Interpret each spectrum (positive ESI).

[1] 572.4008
STRONG, over 20%:
187.138; 197.126 [C10H17N2O2+]; 215.135; 245.183 [C12H25N2O3+]; 310.209 [C16H28N3O3+]; 337.102; 473.319 [C24H45N2O7+ (loss of C4H9N3)]
WEAK, up to 20%:
131.073; 142.121 [C8H16NO+]; 199.181; 201.104; 314.208 [C20H28NO2+]; 355.253; 365.131
-> Ion formula probably C28H54N5O7+. (p = 0.61). Retention time: 4.6 min.

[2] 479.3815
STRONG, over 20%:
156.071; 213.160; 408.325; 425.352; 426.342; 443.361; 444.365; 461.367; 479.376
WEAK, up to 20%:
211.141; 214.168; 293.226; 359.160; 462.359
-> Losses from the precursor: H2O to 461.367. No confident formula. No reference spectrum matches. Retention time: 4.6 min.

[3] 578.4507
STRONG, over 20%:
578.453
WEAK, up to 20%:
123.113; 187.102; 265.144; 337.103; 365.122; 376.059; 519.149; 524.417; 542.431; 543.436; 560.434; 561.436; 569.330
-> Losses from the precursor: H2O to 560.434, 3 H2O to 524.417. No confident formula. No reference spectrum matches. Retention time: 4.6 min.

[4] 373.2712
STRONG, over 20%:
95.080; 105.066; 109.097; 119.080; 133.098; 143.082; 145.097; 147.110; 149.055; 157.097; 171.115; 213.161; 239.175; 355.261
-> The ion is C24H37O3+. Much of the strong signal is not assigned to this ion. Retention time: 4.8 min.

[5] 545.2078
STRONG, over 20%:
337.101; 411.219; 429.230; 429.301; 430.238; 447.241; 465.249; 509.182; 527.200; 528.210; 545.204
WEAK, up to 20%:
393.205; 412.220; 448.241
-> Losses from the precursor: 2 H2O to 509.182, SO3 to 465.249. No confident formula. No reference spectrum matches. Retention time: 4.9 min.

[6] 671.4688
STRONG, over 20%:
163.073; 185.161; 187.140; 213.157 [C11H21N2O2+]; 215.137 [C10H19N2O3+]; 245.182 [C12H25N2O3+]; 296.196 [C20H26NO+]; 297.195; 314.204 [C15H28N3O4+]; 328.223 [C21H30NO2+]; 355.244; 381.288; 409.281; 427.289 [C21H39N4O5+]
-> Ion formula probably C33H63N6O8+. (p = 0.57). Retention time: 4.9 min.

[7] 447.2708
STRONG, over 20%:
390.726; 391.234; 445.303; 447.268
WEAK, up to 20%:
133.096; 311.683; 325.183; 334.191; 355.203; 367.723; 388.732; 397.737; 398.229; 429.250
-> Ion formula probably C24H40NaO6+. The call may need more than this one scan. Much of the strong signal is not assigned to this ion. Retention time: 5.4 min.

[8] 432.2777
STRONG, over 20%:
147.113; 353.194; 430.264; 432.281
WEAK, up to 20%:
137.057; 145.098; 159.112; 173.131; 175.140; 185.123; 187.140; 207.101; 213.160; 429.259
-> Fragments with one fitting formula: 173.131 C13H17+. No confident formula. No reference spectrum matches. Retention time: 5.4 min.

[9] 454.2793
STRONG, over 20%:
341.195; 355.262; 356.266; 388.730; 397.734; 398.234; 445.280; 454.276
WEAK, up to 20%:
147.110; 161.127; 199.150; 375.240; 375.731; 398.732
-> Fragments with one fitting formula: 147.110 C6H15N2O2+. No confident formula. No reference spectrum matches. Retention time: 5.6 min.

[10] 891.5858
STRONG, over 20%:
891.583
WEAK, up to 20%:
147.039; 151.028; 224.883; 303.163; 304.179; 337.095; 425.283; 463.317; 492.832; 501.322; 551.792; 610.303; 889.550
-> Ion C43H80N8NaO10+, likely [M+Na]+ of C43H80N8O10; structure open. Another ion of the same compound would help confirm this. (p = 0.75). Retention time: 5.6 min.

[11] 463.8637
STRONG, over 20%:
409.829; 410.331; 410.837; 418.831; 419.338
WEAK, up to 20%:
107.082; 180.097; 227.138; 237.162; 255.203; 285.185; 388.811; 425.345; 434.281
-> Losses from the precursor: 3 H2O to 409.829. No confident formula. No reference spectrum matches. Retention time: 5.7 min.

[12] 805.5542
STRONG, over 20%:
413.262; 414.269 [C24H39NaO4+•]; 415.283 [C26H39O4+]
WEAK, up to 20%:
131.064; 329.174; 331.110; 333.238; 337.099; 338.101; 416.278; 431.269; 558.236; 636.863; 805.547 [C48H78NaO8+ precursor]
-> Ion formula probably C48H78NaO8+. Another ion of the same compound would help confirm this. (p = 0.72). Retention time: 5.8 min.

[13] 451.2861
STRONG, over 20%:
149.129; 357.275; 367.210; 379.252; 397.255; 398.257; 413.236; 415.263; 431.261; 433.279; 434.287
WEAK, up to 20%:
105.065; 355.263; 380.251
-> Losses from the precursor: 2 H2O to 415.263. No confident formula. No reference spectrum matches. Retention time: 5.9 min.

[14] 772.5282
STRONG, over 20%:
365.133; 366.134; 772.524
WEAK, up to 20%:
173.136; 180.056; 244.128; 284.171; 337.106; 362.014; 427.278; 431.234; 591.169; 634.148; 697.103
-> Ion C39H71N7NaO7+, likely [M+Na]+ of C39H71N7O7; structure open. Likely class: Carboxylic acids and derivatives. Another ion of the same compound would help confirm this. (p = 0.89). Retention time: 6.7 min.

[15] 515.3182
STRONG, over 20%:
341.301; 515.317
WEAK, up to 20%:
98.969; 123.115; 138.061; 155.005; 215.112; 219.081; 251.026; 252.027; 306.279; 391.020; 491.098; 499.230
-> Fragments with one fitting formula: 123.115 C9H15+. No confident formula. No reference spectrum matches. Retention time: 7.2 min.

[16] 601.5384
STRONG, over 20%:
163.143; 195.171; 247.238 [C18H31+]; 265.249 [C18H33O+]; 283.259 [C18H35O2+]
WEAK, up to 20%:
135.111; 139.105; 149.127; 153.120; 157.117; 177.161 [C13H21+]; 181.157 [C12H21O+]; 185.151 [C11H21O2+]; 191.177 [C14H23+]
-> Ion formula probably C36H73O6+. (p = 0.61). Retention time: 7.5 min.

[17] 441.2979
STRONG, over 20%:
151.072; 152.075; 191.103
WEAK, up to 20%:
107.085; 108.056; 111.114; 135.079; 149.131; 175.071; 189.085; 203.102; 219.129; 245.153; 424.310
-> Fragments with one fitting formula: 149.131 C11H17+, 107.085 C8H11+. No confident formula. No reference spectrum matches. Retention time: 8.2 min.

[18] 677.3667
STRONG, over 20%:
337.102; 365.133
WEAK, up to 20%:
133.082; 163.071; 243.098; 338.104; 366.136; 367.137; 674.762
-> Candidate ion formulas, none certain: C40H53O9+ (88% of fragment height). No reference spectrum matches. Retention time: 8.7 min.

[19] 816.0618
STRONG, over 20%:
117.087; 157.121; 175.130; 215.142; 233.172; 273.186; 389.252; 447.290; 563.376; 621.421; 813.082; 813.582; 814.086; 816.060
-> Fragments with one fitting formula: 157.121 C9H17O2+. No confident formula. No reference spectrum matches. Retention time: 9.8 min.

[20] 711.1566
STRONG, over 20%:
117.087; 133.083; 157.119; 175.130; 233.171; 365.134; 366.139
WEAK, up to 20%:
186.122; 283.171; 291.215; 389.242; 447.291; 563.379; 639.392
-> No confident formula. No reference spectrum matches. Retention time: 10.1 min.

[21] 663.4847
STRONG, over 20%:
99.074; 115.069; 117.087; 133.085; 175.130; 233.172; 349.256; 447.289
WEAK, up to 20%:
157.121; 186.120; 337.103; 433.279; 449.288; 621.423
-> Fragments with one fitting formula: 157.121 C9H17O2+, 133.085 C6H13O3+. No confident formula. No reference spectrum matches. Retention time: 10.2 min.

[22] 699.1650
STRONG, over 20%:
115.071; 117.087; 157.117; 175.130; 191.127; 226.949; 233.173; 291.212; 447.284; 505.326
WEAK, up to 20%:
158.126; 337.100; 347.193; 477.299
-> Fragments with one fitting formula: 158.126 C7H16N3O+. No confident formula. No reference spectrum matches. Retention time: 10.4 min.

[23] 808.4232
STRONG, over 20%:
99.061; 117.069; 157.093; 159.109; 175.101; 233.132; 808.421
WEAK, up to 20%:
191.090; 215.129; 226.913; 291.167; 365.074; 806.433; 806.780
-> Fragments with one fitting formula: 117.069 C9H9+. No confident formula. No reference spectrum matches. Retention time: 10.5 min.

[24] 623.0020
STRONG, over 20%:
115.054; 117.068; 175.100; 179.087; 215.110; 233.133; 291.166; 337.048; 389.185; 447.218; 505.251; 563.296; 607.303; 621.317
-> Fragments with one fitting formula: 117.068 C9H9+, 115.054 C9H7+. No confident formula. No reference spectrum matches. Retention time: 10.5 min.

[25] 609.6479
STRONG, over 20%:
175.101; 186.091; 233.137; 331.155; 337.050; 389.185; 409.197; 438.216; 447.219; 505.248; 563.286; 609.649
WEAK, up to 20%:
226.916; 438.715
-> No confident formula. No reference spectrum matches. Retention time: 10.7 min.

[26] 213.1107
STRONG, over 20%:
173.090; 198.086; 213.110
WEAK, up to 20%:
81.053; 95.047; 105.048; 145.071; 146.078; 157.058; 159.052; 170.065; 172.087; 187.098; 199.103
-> No confident formula. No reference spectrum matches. Retention time: 13.2 min.

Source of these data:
Source: Mus musculus
Instrument: maXis
Sample: material: feces; strain: C57BL/6NHsd
Data set: Letrozole Treated Mice Fecal Metabolome
MassIVE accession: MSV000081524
